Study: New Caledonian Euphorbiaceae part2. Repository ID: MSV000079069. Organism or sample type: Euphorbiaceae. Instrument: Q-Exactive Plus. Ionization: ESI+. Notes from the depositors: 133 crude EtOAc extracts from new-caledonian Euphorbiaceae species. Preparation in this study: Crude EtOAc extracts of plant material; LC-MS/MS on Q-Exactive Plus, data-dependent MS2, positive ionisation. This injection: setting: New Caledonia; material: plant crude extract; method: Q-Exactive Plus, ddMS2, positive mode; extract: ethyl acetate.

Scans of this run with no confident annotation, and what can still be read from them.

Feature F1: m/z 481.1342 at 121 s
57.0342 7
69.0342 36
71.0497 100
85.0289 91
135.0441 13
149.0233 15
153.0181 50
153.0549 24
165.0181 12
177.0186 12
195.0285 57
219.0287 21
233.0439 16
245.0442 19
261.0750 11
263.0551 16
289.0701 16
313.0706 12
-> Low-mass fragments fit 165.0181 C8H5O4+, 153.0549 C8H9O3+, 149.0233 C8H5O3+, 85.0289 C4H5O2+, 71.0497 C4H7O+, 69.0342 C4H5O+.

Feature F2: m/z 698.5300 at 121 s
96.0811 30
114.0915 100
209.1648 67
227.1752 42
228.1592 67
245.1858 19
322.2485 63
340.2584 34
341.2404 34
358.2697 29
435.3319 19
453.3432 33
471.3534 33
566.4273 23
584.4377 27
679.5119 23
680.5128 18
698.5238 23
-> Low-mass fragments fit 114.0915 C6H12NO+, 96.0811 C6H10N+.

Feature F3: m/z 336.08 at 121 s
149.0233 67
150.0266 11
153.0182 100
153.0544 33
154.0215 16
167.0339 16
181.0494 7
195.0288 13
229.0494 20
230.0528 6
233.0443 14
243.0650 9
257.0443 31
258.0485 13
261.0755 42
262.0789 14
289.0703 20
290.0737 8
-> Ion C16H15O8+, likely [M+H]+ of C16H14O8; structure open. What was isolated is the M+1 isotope of that ion.

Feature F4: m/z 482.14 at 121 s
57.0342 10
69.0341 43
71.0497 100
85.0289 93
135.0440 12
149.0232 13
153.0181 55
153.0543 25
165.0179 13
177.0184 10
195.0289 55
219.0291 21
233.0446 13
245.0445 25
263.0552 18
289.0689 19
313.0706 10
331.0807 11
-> Low-mass fragments fit 149.0232 C8H5O3+, 85.0289 C4H5O2+, 71.0497 C4H7O+, 69.0341 C4H5O+.

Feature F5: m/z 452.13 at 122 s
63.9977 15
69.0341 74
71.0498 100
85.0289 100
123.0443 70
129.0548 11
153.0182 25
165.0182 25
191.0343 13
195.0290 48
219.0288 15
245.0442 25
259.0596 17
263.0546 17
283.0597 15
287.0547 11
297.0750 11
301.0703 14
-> Low-mass fragments fit 165.0182 C8H5O4+, 129.0548 C6H9O3+, 123.0443 C7H7O2+, 85.0289 C4H5O2+, 71.0498 C4H7O+, 69.0341 C4H5O+.

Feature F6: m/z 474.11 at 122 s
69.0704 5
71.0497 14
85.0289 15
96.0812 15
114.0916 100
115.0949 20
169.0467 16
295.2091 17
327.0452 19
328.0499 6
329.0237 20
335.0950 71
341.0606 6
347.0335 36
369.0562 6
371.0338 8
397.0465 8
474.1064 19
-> Low-mass fragments fit 114.0916 C6H12NO+, 96.0812 C6H10N+, 85.0289 C4H5O2+, 71.0497 C4H7O+, 69.0704 C5H9+.

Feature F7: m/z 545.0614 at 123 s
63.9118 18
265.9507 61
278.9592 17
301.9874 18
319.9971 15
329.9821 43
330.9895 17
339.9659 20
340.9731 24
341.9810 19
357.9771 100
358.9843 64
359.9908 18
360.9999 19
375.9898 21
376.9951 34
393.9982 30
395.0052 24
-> Reads as inorganic or metal-containing ion.

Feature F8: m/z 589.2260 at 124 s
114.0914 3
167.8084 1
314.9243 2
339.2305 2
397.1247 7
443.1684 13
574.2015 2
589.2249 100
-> Low-mass fragments fit 114.0914 C6H12NO+.

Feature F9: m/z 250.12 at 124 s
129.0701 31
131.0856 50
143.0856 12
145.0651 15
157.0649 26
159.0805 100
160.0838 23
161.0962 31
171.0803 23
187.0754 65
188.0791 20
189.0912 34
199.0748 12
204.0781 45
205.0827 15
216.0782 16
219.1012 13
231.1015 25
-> Low-mass fragments fit 143.0856 C11H11+, 131.0856 C10H11+, 129.0701 C10H9+.

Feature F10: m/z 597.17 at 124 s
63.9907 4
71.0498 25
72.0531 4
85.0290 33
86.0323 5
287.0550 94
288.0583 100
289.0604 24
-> Low-mass fragments fit 85.0290 C4H5O2+, 71.0498 C4H7O+.

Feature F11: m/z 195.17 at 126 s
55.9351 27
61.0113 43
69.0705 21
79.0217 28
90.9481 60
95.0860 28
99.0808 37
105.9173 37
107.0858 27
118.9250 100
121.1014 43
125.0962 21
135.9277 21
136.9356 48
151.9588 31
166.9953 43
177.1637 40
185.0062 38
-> No annotation.

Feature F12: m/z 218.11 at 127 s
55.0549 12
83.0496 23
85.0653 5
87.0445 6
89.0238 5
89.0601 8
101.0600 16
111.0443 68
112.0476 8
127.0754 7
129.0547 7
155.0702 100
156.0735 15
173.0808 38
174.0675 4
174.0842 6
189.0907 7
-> [M+H]+ of C10H16O5; best candidate, uncertain: Lactone G (AA-DEG), O=C1CCCCC(=O)OCCOCCO1. What was isolated is the M+1 isotope of that ion.

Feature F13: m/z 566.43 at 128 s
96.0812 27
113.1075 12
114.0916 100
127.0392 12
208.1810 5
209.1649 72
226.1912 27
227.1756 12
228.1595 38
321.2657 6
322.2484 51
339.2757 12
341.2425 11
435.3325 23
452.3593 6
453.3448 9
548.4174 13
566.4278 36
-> Low-mass fragments fit 127.0392 C6H7O3+, 114.0916 C6H12NO+, 113.1075 C6H13N2+, 96.0812 C6H10N+.

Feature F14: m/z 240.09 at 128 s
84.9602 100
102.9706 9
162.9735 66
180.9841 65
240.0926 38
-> Reads as inorganic or metal-containing ion.

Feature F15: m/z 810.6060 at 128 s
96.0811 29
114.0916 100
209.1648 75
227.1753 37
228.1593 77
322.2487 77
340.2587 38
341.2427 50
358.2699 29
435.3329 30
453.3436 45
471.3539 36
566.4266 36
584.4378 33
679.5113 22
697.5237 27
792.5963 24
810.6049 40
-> Low-mass fragments fit 114.0916 C6H12NO+, 96.0811 C6H10N+.
